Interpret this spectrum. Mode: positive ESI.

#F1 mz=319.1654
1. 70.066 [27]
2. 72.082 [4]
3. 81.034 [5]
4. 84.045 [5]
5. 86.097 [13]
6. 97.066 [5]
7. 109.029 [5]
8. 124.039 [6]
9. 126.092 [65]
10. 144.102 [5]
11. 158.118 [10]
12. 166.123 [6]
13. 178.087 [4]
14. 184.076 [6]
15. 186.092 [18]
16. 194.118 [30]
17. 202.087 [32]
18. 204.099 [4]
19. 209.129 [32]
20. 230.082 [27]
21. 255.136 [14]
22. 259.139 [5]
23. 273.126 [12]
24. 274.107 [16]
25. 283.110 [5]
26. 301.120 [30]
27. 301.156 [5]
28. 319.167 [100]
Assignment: Ion formula probably C17H23N2O4+. This scan alone may not settle the call. (p = 0.76). Observed at 7.6 min.
Peak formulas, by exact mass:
  319.167 C17H23N2O4+ (precursor)
  301.156 C17H21N2O3+ (H2O lost)
  230.082 C13H12NO3+ (C4H11NO lost)
  209.129 C11H17N2O2+
  202.087 C12H12NO2+
  194.118 C11H16NO2+
  186.092 C12H12NO+
  184.076 C12H10NO+
  178.087 C10H12NO2+
  166.123 C10H16NO+
  158.118 C8H16NO2+
  144.102 C7H14NO2+
  126.092 C7H12NO+
  124.039 C6H6NO2+
  109.029 C6H5O2+
  97.066 C6H9O+
  86.097 C5H12N+
  84.045 C4H6NO+
  81.034 C5H5O+
  72.082 C4H10N+
  70.066 C4H8N+

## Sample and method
Source given for the study: cereal vinegar sediment (food)
Mass spectrometer: Q Exactive HF-X
Study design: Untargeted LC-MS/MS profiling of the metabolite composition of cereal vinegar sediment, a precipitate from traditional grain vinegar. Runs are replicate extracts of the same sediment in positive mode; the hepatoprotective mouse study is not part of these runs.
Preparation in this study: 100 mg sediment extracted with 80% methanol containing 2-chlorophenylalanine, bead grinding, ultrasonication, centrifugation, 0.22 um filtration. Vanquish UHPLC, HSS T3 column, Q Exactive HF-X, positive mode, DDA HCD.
Material: cereal vinegar sediment
Extract: 80% methanol
Method: positive mode, HSS T3, Q Exactive HF-X
Title: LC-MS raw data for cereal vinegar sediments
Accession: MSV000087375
